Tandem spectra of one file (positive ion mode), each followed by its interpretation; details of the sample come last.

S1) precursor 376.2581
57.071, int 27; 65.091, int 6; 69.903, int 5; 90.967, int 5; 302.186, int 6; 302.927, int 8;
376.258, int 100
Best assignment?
Best ion formula, uncertain: C21H34N3O3+. This ion alone may not settle the call. Confidence 0.70. Retention 2.9 min.
Fragment ions: 57.071: C4H9+; 302.186: C17H24N3O2+; 376.258: C21H34N3O3+ precursor

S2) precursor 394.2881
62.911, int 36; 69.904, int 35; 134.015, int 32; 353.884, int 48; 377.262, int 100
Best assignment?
Best ion formula, uncertain: C21H37N4O3+. The selected precursor is its M+1 isotope peak. Retention 2.9 min.

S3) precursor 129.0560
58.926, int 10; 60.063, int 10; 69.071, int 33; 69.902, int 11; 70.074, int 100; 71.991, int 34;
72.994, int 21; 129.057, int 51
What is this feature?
Composition C6H10NS+; not identified further. The selected precursor is its M+1 isotope peak. Retention 2.9 min.

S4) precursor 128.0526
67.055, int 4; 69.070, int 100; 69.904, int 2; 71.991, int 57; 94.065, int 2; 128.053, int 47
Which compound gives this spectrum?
Composition C6H10NS+; not identified further. Class: Isothiocyanates. Confidence 1.00. Retention 2.9 min.
Fragment ions: 69.070: C5H9+; 71.991: C2H2NS+; 128.053: C6H10NS+ precursor

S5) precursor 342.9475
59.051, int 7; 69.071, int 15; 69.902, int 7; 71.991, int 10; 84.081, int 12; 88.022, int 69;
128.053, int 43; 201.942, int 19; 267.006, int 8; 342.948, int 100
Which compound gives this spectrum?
No annotation. Retention 2.9 min.

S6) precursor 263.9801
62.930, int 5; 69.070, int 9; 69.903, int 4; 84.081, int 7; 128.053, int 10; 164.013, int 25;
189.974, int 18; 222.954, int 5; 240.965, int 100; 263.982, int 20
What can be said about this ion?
Not annotated. Retention 3.0 min.

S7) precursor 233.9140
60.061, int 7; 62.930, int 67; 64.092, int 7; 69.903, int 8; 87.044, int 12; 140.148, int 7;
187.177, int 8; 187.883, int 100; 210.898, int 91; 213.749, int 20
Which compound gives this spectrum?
Likely inorganic or metal-containing ion. Confidence 0.80. Retention 3.3 min.

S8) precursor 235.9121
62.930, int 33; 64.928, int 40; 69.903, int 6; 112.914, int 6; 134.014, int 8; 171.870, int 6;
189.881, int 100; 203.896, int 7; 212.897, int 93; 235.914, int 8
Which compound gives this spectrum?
Likely inorganic or metal-containing ion. Confidence 0.80. Retention 3.3 min.

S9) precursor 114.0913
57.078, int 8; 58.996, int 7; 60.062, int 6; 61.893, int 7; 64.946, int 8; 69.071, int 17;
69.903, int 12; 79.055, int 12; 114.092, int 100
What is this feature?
Composition C6H12NO+; not identified further. A better scan would help confirm this. Retention 3.4 min.

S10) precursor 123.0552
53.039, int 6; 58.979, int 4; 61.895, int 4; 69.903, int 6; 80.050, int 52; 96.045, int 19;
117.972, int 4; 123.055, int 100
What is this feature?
Likely Nicotinamide, NC(=O)c1cccnc1 (C6H6N2O, [M+H]+). Class: Pyridines and derivatives. Confidence 0.86. Retention 4.6 min.
Fragment ions: 53.039: C4H5+; 80.050: C5H6N+; 96.045: C5H6NO+; 123.055: C6H7N2O+ precursor
Ranked candidates for C6H6N2O [M+H]+: 86% Nicotinamide, NC(=O)c1cccnc1; 4% Isonicotinamide, NC(=O)c1ccncc1; 10% not listed

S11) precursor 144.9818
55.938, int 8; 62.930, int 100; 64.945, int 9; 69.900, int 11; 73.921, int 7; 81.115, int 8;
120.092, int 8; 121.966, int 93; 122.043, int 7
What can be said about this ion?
Likely inorganic or metal-containing ion. Confidence 0.80. Retention 5.3 min.

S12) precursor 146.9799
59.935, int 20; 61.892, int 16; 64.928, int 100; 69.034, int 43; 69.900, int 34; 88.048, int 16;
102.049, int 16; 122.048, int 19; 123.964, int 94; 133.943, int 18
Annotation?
Likely inorganic or metal-containing ion. Confidence 0.65. Retention 5.3 min.

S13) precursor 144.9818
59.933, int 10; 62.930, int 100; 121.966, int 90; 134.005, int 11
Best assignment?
Likely inorganic or metal-containing ion. Confidence 0.80. Retention 7.9 min.

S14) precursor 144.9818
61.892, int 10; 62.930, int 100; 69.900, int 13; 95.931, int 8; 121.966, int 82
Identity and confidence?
Likely inorganic or metal-containing ion. Confidence 0.65. Retention 9.2 min.

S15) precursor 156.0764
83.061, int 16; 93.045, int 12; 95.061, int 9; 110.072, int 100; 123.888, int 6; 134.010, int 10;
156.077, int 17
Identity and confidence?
Likely histidine, NC(Cc1c[nH]cn1)C(=O)O (C6H9N3O2, [M+H]+). Class: Carboxylic acids and derivatives. Confidence 0.89. Retention 12.4 min.
Fragment ions: 83.061: C4H7N2+; 93.045: C5H5N2+; 95.061: C5H7N2+; 110.072: C5H8N3+ histidine immonium; 156.077: C6H10N3O2+ precursor
Ranked candidates for C6H9N3O2 [M+H]+: 89% histidine, NC(Cc1c[nH]cn1)C(=O)O; 11% not listed

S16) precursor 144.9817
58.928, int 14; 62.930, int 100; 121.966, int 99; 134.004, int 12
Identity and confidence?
Likely inorganic or metal-containing ion. Confidence 0.65. Retention 13.0 min.

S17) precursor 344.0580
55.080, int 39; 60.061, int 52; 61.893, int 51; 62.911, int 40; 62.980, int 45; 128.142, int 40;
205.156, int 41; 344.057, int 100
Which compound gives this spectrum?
Composition C11H15NNaO10+; not identified further. This ion alone may not settle the call. Much of the strong signal is not assigned to this ion. Retention 15.7 min.

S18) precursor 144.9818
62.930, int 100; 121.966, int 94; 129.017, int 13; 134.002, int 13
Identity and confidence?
Likely inorganic or metal-containing ion. Confidence 0.65. Retention 20.7 min.

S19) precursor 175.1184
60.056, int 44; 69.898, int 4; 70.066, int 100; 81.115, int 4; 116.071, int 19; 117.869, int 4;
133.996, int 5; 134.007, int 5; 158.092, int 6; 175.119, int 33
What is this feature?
Tentatively Arginine, NC(N)=NCCCC(N)C(=O)O (C6H14N4O2, [M+H]+). Class: Carboxylic acids and derivatives. Confidence 0.67. Retention 22.4 min.
Fragment ions: 70.066: C4H8N+; 116.071: C5H10NO2+; 158.092: C6H12N3O2+; 175.119: C6H15N4O2+ precursor
Ranked candidates for C6H14N4O2 [M+H]+: 67% Arginine, NC(N)=NCCCC(N)C(=O)O; 33% not listed

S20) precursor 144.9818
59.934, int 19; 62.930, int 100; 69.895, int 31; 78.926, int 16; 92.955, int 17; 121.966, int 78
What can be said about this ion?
Likely inorganic or metal-containing ion. Confidence 0.80. Retention 24.6 min.

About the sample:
Instrument: Thermo Q Exactive Orbitrap
Run details: run type: standard; material: internal standard mix; sample source: Internal Std; chromatography: HILIC; SeQuant ZIC-pHILIC (150 x 2.1mm, 5um)
Project: Exogenous L-serine supply protects against retinopathy of prematurity in a murine model
